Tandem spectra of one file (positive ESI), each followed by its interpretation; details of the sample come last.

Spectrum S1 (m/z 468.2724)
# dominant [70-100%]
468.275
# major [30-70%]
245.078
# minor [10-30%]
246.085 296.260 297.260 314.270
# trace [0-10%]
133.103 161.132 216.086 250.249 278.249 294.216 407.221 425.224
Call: Best ion formula, uncertain: C23H43KNO6+. Another ion of the same compound would help confirm this. Elutes at 6.0 min.

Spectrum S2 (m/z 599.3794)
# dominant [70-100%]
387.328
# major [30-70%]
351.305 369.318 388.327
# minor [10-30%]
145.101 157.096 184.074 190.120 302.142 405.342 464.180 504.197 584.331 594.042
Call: Likely formula C32H54O10 ([M+H]+, ion C32H55O10+). Elutes at 6.1 min.

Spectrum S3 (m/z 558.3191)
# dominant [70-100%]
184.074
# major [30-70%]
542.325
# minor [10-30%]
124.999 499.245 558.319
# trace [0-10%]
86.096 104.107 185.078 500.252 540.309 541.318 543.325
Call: Best ion formula, uncertain: C26H50NNaO8P+. Likely class: Glycerophospholipids. Elutes at 6.2 min.
Peak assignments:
  86.096 = C5H12N+
  104.107 = C5H14NO+
  499.245 = C23H41NaO8P+ (C3H9N lost)
  540.309 = C26H48NNaO7P+ (H2O lost)
  558.319 = precursor

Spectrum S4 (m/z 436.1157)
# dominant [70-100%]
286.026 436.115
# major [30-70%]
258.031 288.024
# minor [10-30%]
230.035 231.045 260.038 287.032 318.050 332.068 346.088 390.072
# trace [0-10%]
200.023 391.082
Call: Likely formula C21H22ClNO7 ([M+H]+, ion C21H23ClNO7+). Elutes at 6.7 min.

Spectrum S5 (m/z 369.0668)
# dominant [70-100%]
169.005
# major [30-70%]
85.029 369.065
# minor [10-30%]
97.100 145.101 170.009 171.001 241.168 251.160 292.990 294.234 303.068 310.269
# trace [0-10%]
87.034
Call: Best ion formula, uncertain: C21H15NaO3P+. Possibly formed in the source. Elutes at 7.1 min.

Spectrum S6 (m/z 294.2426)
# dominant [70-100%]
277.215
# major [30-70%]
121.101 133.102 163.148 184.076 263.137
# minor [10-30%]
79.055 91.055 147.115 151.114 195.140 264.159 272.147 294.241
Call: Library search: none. Candidate ion formulas, none certain: C18H32NO2+ 0.89. The first would be C18H31NO2 as [M+H]+. Under C18H32NO2+: main product ions: 277.215 C18H29O2+, 163.148 C12H19+, 133.102 C10H13+, 121.101 C9H13+, 91.055 C7H7+, 79.055 C6H7+. Losses from the precursor: NH3 to 277.215. Elutes at 7.1 min.

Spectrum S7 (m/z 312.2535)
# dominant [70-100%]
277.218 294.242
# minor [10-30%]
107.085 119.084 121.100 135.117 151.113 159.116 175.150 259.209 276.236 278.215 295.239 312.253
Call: The ion is C18H34NO3+. Elutes at 7.1 min.

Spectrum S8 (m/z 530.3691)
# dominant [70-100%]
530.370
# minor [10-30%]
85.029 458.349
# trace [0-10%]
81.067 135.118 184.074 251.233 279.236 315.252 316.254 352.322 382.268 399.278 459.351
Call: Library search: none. Formula: undetermined. Fragments with one fitting formula: 85.029 C4H5O2+. Elutes at 7.1 min.

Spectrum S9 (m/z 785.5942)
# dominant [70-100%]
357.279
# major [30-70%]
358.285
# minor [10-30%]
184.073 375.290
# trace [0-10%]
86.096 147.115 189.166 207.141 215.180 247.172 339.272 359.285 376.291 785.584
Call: Likely formula C48H80O8 ([M+H]+, ion C48H81O8+). Elutes at 7.2 min.
Peak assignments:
  184.073 = C9H12O4+•
  215.180 = C16H23+
  357.279 = C24H37O2+
  375.290 = C24H39O3+

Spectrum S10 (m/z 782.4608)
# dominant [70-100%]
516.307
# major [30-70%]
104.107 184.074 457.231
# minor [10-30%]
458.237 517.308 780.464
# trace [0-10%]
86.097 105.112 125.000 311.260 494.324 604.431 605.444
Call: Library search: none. Formula: undetermined. Fragments with one fitting formula: 104.107 C5H14NO+, 86.097 C5H12N+. Elutes at 7.3 min.

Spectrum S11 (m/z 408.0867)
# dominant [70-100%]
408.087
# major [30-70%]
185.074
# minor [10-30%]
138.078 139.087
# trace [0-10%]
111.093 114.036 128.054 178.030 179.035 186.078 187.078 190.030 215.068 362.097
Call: Best ion formula, uncertain: C18H22N3O2S3+. Elutes at 7.5 min.
Structure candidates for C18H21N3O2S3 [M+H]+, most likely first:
  CN1C2SCC1(C)C(=O)N1C2CSC1C1CSC(c2ccccc2O)=N1 (in silico) (17%)
  other (83%)
Peak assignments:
  111.093 = C6H11N2+
  138.078 = C7H10N2O+•
  139.087 = C7H11N2O+
  185.074 = C8H13N2OS+
  215.068 = C9H15N2S2+
  408.087 = precursor

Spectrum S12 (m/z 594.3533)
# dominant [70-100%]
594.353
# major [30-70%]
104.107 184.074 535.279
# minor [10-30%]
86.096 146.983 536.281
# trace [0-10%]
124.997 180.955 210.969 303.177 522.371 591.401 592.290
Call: Tentatively the lipid LPC 22:4 (C30H54NO7P, [M+Na]+). Elutes at 8.3 min.
Peak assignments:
  86.096 = C5H12N+
  104.107 = C5H14NO+
  535.279 = C27H45NaO7P+ (C3H9N lost)
  594.353 = precursor

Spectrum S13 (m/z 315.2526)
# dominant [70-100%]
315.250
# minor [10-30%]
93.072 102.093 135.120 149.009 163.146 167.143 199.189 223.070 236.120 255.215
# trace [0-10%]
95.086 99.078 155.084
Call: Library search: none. Formula: undetermined. Fragments with one fitting formula: 95.086 C7H11+. Elutes at 8.4 min.

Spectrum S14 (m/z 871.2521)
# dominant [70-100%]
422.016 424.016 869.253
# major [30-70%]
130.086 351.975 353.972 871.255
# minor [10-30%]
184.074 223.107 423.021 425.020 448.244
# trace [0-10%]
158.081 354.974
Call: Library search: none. Formula: undetermined. Fragments with one fitting formula: 158.081 C7H12NO3+, 130.086 C6H12NO2+. Elutes at 8.7 min.

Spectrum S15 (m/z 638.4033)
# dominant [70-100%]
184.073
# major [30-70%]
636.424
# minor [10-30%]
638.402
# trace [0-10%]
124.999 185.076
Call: Tentatively the lipid PC 23:1;O2 (C31H60NO10P, [M+H]+). Elutes at 9.0 min.
Peak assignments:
  124.999 = C2H6O4P+
  184.073 = C5H15NO4P+
  638.402 = precursor

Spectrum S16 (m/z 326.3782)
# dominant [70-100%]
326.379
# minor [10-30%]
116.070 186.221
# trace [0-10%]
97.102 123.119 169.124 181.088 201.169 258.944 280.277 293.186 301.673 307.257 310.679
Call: Tentatively Didecyl-dimethylammonium, CCCCCCCCCC[N+](C)(C)CCCCCCCCCC or a related isomer (C22H48N, [M]+). Elutes at 9.0 min.

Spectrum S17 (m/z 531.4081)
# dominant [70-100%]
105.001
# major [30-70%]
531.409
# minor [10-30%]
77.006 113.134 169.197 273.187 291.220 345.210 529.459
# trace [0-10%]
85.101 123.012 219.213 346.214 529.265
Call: Likely CCCCCCCCCCCCOC(=O)CCSCCC(=O)OCCCCCCC(O)CCCCC or a close isomer (C30H58O5S, [M+H]+). Likely class: Carboxylic acids and derivatives. Elutes at 13.0 min.
Structure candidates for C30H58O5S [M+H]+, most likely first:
  Didodecyl 3,3'-sulphinylbispropionate, CCCCCCCCCCCCOC(=O)CC[S+]([O-])CCC(=O)OCCCCCCCCCCCC (18%)
  CCCCCCCCCCCCOC(=O)CCSCCC(=O)OCCCCCCC(O)CCCCC (8%)
  other (74%)
Peak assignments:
  77.006 = C2H5OS+
  85.101 = C6H13+
  105.001 = C3H5O2S+
  123.012 = C3H7O3S+
  345.210 = C18H33O4S+
  531.409 = precursor

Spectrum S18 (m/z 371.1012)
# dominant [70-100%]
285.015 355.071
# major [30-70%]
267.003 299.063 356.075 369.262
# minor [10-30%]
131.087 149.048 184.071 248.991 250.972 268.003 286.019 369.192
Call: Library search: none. Formula: undetermined. Elutes at 14.3 min.

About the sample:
Sample origin: Homo sapiens
Instrument: maXis 4G
Preparation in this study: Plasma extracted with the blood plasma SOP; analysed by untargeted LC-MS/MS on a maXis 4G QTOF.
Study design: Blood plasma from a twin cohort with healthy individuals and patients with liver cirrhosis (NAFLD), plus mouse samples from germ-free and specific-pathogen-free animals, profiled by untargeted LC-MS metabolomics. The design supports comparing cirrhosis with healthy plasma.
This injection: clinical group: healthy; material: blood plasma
Dataset: Nobel twin study blood plasma
Accession: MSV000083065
